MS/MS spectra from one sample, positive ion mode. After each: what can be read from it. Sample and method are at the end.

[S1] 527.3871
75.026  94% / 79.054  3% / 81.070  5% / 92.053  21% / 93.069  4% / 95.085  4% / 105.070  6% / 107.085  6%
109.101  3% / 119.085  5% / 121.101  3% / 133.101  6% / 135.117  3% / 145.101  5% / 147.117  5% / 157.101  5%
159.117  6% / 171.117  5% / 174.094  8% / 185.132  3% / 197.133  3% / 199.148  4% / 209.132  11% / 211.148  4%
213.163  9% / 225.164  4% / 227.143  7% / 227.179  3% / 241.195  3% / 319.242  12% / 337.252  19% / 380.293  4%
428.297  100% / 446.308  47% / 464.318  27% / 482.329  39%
Ion C29H55N2O4S+, likely [M+NH4]+ of C29H51NO4S; structure open. Confidence 0.74. tR 380 s.
Annotated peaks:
  75.026 = C3H7S+
  81.070 = C6H9+
  92.053 = C3H10NS+
  93.069 = C7H9+
  95.085 = C7H11+
  105.070 = C8H9+
  107.085 = C8H11+
  119.085 = C9H11+
  133.101 = C10H13+
  145.101 = C11H13+
  147.117 = C11H15+
  157.101 = C12H13+
  159.117 = C12H15+
  171.117 = C13H15+
  174.094 = C8H16NOS+
  199.148 = C15H19+
  213.163 = C16H21+
  227.143 = C16H19O+
  319.242 = C16H35N2O2S+
  337.252 = C16H37N2O3S+
  428.297 = C27H42NOS+
  446.308 = C27H44NO2S+
  464.318 = C27H46NO3S+
  482.329 = C27H48NO4S+

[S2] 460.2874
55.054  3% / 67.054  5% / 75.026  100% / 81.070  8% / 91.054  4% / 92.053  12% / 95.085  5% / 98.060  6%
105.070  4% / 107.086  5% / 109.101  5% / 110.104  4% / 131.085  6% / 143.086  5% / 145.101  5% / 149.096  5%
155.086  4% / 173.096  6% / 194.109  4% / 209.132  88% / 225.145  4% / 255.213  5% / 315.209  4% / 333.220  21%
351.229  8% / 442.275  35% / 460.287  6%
Candidate ion formulas, none certain: C27H42NO3S+ (96% of fragment height). If C27H42NO3S+: main product ions: 442.275 C27H40NO2S+, 333.220 C24H29O+, 315.209 C24H27+, 255.213 C16H31S+, 209.132 C16H17+, 173.096 C12H13O+, 149.096 C10H13O+, 145.101 C11H13+, 143.086 C11H11+, 131.085 C10H11+, 109.101 C8H13+, 107.086 C8H11+, 98.060 C5H8NO+, 95.085 C7H11+, 92.053 C3H10NS+, 91.054 C7H7+, 81.070 C6H9+, 75.026 C3H7S+, 67.054 C5H7+. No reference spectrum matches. tR 382 s.

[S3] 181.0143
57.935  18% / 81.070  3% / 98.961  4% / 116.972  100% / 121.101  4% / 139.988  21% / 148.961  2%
Likely inorganic or metal-containing ion. Confidence 0.80. tR 383 s.

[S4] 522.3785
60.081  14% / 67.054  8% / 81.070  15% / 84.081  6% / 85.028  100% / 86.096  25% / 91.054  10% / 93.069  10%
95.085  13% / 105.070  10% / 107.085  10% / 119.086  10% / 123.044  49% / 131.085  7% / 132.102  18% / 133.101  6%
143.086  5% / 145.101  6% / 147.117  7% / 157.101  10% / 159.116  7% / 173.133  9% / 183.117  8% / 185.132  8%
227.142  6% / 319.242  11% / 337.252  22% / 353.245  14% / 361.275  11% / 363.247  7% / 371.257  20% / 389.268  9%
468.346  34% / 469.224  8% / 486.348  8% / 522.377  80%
Ion C30H52NO6+, likely [M+H]+ of C30H51NO6; structure open. Confidence 0.76. tR 384 s.
Annotated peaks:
  60.081 = C3H10N+
  67.054 = C5H7+
  81.070 = C6H9+
  84.081 = C5H10N+
  85.028 = C4H5O2+
  86.096 = C5H12N+
  91.054 = C7H7+
  93.069 = C7H9+
  95.085 = C7H11+
  105.070 = C8H9+
  107.085 = C8H11+
  119.086 = C9H11+
  123.044 = C7H7O2+
  131.085 = C10H11+
  132.102 = C6H14NO2+
  133.101 = C10H13+
  143.086 = C11H11+
  145.101 = C11H13+
  147.117 = C11H15+
  157.101 = C12H13+
  159.116 = C12H15+
  173.133 = C13H17+
  183.117 = C14H15+
  185.132 = C14H17+
  227.142 = C16H19O+
  389.268 = C24H37O4+
  468.346 = C30H46NO3+
  522.377 = C30H52NO6+ (precursor)

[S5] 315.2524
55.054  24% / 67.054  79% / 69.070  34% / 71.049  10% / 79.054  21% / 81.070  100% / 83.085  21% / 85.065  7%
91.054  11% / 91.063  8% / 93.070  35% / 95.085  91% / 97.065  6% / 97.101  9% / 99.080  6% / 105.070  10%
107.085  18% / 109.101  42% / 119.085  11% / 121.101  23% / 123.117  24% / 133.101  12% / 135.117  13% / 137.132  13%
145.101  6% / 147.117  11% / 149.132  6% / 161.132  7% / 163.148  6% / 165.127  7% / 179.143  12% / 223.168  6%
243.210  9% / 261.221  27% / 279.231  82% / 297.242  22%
A weak lead: FA 18:1;O2, C18H34O4, [M+H]+. Confidence 0.55. tR 384 s.
Annotated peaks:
  55.054 = C4H7+
  67.054 = C5H7+
  69.070 = C5H9+
  71.049 = C4H7O+
  79.054 = C6H7+
  81.070 = C6H9+
  83.085 = C6H11+
  85.065 = C5H9O+
  91.054 = C7H7+
  93.070 = C7H9+
  95.085 = C7H11+
  97.065 = C6H9O+
  97.101 = C7H13+
  99.080 = C6H11O+
  105.070 = C8H9+
  107.085 = C8H11+
  109.101 = C8H13+
  119.085 = C9H11+
  121.101 = C9H13+
  123.117 = C9H15+
  133.101 = C10H13+
  135.117 = C10H15+
  137.132 = C10H17+
  145.101 = C11H13+
  147.117 = C11H15+
  149.132 = C11H17+
  161.132 = C12H17+
  163.148 = C12H19+
  165.127 = C11H17O+
  243.210 = C18H27+
  261.221 = C18H29O+
  279.231 = C18H31O2+
  297.242 = C18H33O3+

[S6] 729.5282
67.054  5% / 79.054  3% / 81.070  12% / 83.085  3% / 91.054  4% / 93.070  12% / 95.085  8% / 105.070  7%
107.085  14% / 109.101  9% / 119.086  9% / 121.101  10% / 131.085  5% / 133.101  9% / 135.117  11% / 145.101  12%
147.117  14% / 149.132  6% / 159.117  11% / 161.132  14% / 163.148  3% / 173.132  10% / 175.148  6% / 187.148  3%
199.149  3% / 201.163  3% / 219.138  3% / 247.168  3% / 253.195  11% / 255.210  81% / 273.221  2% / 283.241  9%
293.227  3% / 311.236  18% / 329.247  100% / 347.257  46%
Tentative composition C44H73O8+. Class: Steroids and steroid derivatives. Confidence 0.67. tR 384 s.
Annotated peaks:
  67.054 = C5H7+
  81.070 = C6H9+
  93.070 = C7H9+
  95.085 = C7H11+
  105.070 = C8H9+
  107.085 = C8H11+
  109.101 = C8H13+
  119.086 = C9H11+
  121.101 = C9H13+
  131.085 = C10H11+
  133.101 = C10H13+
  135.117 = C10H15+
  145.101 = C11H13+
  147.117 = C11H15+
  149.132 = C11H17+
  159.117 = C12H15+
  161.132 = C12H17+
  173.132 = C13H17+
  175.148 = C13H19+
  253.195 = C19H25+
  255.210 = C19H27+
  283.241 = C21H31+
  311.236 = C22H31O+
  329.247 = C22H33O2+
  347.257 = C22H35O3+

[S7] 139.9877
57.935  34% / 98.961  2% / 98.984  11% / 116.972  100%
Likely inorganic or metal-containing ion. Confidence 0.80. tR 385 s.

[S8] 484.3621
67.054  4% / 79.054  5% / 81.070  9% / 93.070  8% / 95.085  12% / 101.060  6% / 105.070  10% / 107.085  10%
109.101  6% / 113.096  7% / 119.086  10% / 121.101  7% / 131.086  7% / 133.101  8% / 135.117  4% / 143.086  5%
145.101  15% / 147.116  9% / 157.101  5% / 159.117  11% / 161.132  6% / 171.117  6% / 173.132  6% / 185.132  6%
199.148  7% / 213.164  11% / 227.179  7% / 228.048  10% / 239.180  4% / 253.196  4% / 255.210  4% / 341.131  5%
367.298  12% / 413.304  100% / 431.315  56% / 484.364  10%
Ion C27H50NO6+, likely [M+NH4]+ of C27H46O6; structure open. Class: Steroids and steroid derivatives. Confidence 0.97. tR 386 s.
Ranked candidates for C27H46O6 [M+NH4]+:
  CC(CCC(O)C(C)C(=O)O)C1CCC2C3C(O)CC4CC(O)CCC4(C)C3CC(O)C12C: 0.16
  CC(CCCC(CO)C(=O)O)C1CCC2C3C(O)CC4CC(O)CCC4(C)C3CC(O)C12C: 0.15
  CC(CC(O)CC(C)C1CCC2C3C(O)CC4CC(O)CCC4(C)C3CC(O)C12C)C(=O)O: 0.09
  CC(CCCC(C)C1CCC2C3C(O)C(O)C4CC(O)CCC4(C)C3CC(O)C12C)C(=O)O: 0.04
  CC(CCC(O)C(C)C1CCC2C3C(O)CC4CC(O)CCC4(C)C3CC(O)C12C)C(=O)O: 0.03
  other: 0.53
Annotated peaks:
  79.054 = C6H7+
  81.070 = C6H9+
  93.070 = C7H9+
  95.085 = C7H11+
  101.060 = C5H9O2+
  105.070 = C8H9+
  107.085 = C8H11+
  109.101 = C8H13+
  113.096 = C7H13O+
  119.086 = C9H11+
  121.101 = C9H13+
  131.086 = C10H11+
  133.101 = C10H13+
  143.086 = C11H11+
  145.101 = C11H13+
  147.116 = C11H15+
  157.101 = C12H13+
  159.117 = C12H15+
  161.132 = C12H17+
  171.117 = C13H15+
  173.132 = C13H17+
  185.132 = C14H17+
  199.148 = C15H19+
  213.164 = C16H21+
  227.179 = C17H23+
  239.180 = C18H23+
  255.210 = C19H27+
  367.298 = C26H39O+
  413.304 = C27H41O3+
  431.315 = C27H43O4+
  484.364 = C27H50NO6+ (precursor)

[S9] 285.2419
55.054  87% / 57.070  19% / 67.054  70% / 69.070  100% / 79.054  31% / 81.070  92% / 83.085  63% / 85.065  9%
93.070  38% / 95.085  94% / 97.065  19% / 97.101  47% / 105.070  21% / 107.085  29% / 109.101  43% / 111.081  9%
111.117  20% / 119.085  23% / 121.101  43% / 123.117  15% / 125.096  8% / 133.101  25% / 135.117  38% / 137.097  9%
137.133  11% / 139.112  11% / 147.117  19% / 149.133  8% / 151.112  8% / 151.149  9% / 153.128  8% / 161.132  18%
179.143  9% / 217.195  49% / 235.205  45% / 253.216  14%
The ion is C17H33O3+. Confidence 1.00. tR 386 s.
Annotated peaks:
  55.054 = C4H7+
  57.070 = C4H9+
  67.054 = C5H7+
  69.070 = C5H9+
  79.054 = C6H7+
  81.070 = C6H9+
  83.085 = C6H11+
  85.065 = C5H9O+
  93.070 = C7H9+
  95.085 = C7H11+
  97.065 = C6H9O+
  97.101 = C7H13+
  105.070 = C8H9+
  107.085 = C8H11+
  109.101 = C8H13+
  111.081 = C7H11O+
  111.117 = C8H15+
  119.085 = C9H11+
  121.101 = C9H13+
  123.117 = C9H15+
  125.096 = C8H13O+
  133.101 = C10H13+
  135.117 = C10H15+
  137.097 = C9H13O+
  137.133 = C10H17+
  139.112 = C9H15O+
  147.117 = C11H15+
  149.133 = C11H17+
  151.112 = C10H15O+
  151.149 = C11H19+
  153.128 = C10H17O+
  217.195 = C16H25+
  235.205 = C16H27O+
  253.216 = C16H29O2+

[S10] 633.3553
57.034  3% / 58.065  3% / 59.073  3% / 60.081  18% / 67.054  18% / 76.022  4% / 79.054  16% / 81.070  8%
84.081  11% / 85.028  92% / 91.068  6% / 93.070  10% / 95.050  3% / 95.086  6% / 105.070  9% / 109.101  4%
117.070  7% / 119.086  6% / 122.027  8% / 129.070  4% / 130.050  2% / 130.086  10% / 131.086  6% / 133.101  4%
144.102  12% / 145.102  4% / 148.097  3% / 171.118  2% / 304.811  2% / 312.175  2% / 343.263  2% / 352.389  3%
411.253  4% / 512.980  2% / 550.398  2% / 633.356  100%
By mass alone: 144.102 C7H14NO2+, 131.086 C10H11+, 130.086 C6H12NO2+, 119.086 C9H11+, 117.070 C9H9+, 105.070 C8H9+, 95.086 C7H11+, 93.070 C7H9+, 85.028 C4H5O2+, 84.081 C5H10N+, 81.070 C6H9+, 79.054 C6H7+, 67.054 C5H7+, 60.081 C3H10N+. Candidate ion formulas, none certain: C34H53N2O7S+ (96% of fragment height). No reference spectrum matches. tR 386 s.

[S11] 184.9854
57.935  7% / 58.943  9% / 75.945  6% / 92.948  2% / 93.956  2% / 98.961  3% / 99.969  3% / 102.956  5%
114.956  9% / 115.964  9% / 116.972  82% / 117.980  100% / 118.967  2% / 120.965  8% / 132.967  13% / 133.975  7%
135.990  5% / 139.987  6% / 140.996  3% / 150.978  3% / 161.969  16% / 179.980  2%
Likely inorganic or metal-containing ion. Confidence 0.80. tR 388 s.

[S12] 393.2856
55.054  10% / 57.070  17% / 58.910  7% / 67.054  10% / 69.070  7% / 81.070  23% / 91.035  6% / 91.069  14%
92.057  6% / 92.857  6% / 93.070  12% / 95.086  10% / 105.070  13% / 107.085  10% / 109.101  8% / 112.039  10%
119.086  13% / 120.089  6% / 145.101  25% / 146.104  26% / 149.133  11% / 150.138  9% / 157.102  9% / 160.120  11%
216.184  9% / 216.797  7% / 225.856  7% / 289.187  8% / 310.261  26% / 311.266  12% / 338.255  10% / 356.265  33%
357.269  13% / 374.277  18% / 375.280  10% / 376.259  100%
Tentative composition C21H37N4O3+. Confidence 0.80. tR 389 s.
Annotated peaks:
  55.054 = C4H7+
  57.070 = C4H9+
  67.054 = C5H7+
  69.070 = C5H9+
  81.070 = C6H9+
  93.070 = C7H9+
  95.086 = C7H11+
  105.070 = C8H9+
  107.085 = C8H11+
  109.101 = C8H13+
  112.039 = C5H6NO2+
  119.086 = C9H11+
  145.101 = C11H13+
  149.133 = C11H17+
  157.102 = C12H13+
  376.259 = C21H34N3O3+

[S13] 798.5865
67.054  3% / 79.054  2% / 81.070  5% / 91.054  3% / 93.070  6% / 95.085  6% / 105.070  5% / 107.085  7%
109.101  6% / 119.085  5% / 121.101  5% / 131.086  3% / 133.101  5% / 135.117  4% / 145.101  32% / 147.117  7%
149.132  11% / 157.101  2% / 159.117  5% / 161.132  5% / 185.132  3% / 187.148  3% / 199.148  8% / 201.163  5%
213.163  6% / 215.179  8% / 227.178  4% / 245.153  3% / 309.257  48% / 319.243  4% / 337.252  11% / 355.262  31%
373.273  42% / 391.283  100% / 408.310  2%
[2M+NH4]+ of C24H38O4; probably 12-Ketolithocholic acid, CC(CCC(=O)O)C1CCC2C3CCC4CC(O)CCC4(C)C3CC(=O)C12C or a near isomer. Class: Steroids and steroid derivatives. Another ion of the same compound would help confirm this. Confidence 0.78. tR 390 s.
Annotated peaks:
  81.070 = C6H9+
  93.070 = C7H9+
  95.085 = C7H11+
  105.070 = C8H9+
  107.085 = C8H11+
  109.101 = C8H13+
  119.085 = C9H11+
  121.101 = C9H13+
  133.101 = C10H13+
  145.101 = C11H13+
  147.117 = C11H15+
  149.132 = C11H17+
  159.117 = C12H15+
  161.132 = C12H17+
  199.148 = C15H19+
  201.163 = C15H21+
  213.163 = C16H21+
  215.179 = C16H23+
  227.178 = C17H23+
  309.257 = C23H33+
  337.252 = C24H33O+
  355.262 = C24H35O2+
  373.273 = C24H37O3+
  391.283 = C24H39O4+

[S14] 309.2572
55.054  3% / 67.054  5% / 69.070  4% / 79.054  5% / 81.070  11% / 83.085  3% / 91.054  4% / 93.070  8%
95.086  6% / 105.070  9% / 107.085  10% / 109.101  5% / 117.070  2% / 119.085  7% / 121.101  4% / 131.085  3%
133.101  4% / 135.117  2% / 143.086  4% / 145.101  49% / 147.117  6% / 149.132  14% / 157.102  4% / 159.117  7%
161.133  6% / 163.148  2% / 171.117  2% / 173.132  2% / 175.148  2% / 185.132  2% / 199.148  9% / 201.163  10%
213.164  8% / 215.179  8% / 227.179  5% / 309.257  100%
Tentative composition C23H33+. May be an in-source fragment. Confidence 0.69. tR 391 s.
Annotated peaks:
  55.054 = C4H7+
  67.054 = C5H7+
  69.070 = C5H9+
  79.054 = C6H7+
  81.070 = C6H9+
  83.085 = C6H11+
  91.054 = C7H7+
  93.070 = C7H9+
  95.086 = C7H11+
  105.070 = C8H9+
  107.085 = C8H11+
  109.101 = C8H13+
  117.070 = C9H9+
  119.085 = C9H11+
  121.101 = C9H13+
  131.085 = C10H11+
  133.101 = C10H13+
  135.117 = C10H15+
  143.086 = C11H11+
  145.101 = C11H13+
  147.117 = C11H15+
  149.132 = C11H17+
  157.102 = C12H13+
  159.117 = C12H15+
  161.133 = C12H17+
  163.148 = C12H19+
  171.117 = C13H15+
  173.132 = C13H17+
  175.148 = C13H19+
  185.132 = C14H17+
  199.148 = C15H19+
  201.163 = C15H21+
  213.164 = C16H21+
  215.179 = C16H23+
  227.179 = C17H23+
  309.257 = C23H33+ (precursor)

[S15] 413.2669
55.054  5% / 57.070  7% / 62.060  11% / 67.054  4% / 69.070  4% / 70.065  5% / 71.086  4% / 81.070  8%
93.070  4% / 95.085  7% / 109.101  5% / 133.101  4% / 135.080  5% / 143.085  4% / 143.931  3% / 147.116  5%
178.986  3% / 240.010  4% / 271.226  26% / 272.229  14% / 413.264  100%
By mass alone: 147.116 C11H15+, 143.085 C11H11+, 135.080 C9H11O+, 133.101 C10H13+, 109.101 C8H13+, 95.085 C7H11+, 93.070 C7H9+, 81.070 C6H9+, 71.086 C5H11+, 70.065 C4H8N+, 69.070 C5H9+, 67.054 C5H7+, 62.060 C2H8NO+, 57.070 C4H9+, 55.054 C4H7+. No formula scored well. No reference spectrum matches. tR 391 s.

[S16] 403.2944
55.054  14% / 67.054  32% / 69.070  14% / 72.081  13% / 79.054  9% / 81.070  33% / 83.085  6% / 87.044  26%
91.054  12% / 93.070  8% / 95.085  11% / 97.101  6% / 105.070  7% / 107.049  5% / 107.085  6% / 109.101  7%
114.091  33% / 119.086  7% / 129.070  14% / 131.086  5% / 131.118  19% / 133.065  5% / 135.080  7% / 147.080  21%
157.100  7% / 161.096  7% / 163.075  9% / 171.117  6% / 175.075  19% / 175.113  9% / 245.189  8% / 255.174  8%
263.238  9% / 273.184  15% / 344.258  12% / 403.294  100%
Tentative composition C24H39N2O3+. Another ion of the same compound would help confirm this. Confidence 0.86. tR 392 s.
Annotated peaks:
  55.054 = C4H7+
  67.054 = C5H7+
  69.070 = C5H9+
  72.081 = C4H10N+
  79.054 = C6H7+
  81.070 = C6H9+
  83.085 = C6H11+
  87.044 = C4H7O2+
  91.054 = C7H7+
  93.070 = C7H9+
  95.085 = C7H11+
  97.101 = C7H13+
  105.070 = C8H9+
  107.049 = C7H7O+
  107.085 = C8H11+
  109.101 = C8H13+
  114.091 = C6H12NO+
  119.086 = C9H11+
  129.070 = C10H9+
  131.086 = C10H11+
  131.118 = C6H15N2O+
  133.065 = C9H9O+
  135.080 = C9H11O+
  147.080 = C10H11O+
  157.100 = C12H13+
  161.096 = C11H13O+
  163.075 = C10H11O2+
  171.117 = C13H15+
  175.075 = C11H11O2+
  245.189 = C17H25O+
  255.174 = C18H23O+
  273.184 = C18H25O2+
  344.258 = C22H34NO2+
  403.294 = C24H39N2O3+ (precursor)

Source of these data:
Species: Mus musculus
Mass spectrometer: Q Exactive
Preparation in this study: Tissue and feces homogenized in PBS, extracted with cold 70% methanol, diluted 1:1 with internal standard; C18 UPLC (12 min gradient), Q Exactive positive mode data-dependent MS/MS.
Material: cecum
Extract: 70% methanol
Title: BAAT knockout mouse metabolome
MassIVE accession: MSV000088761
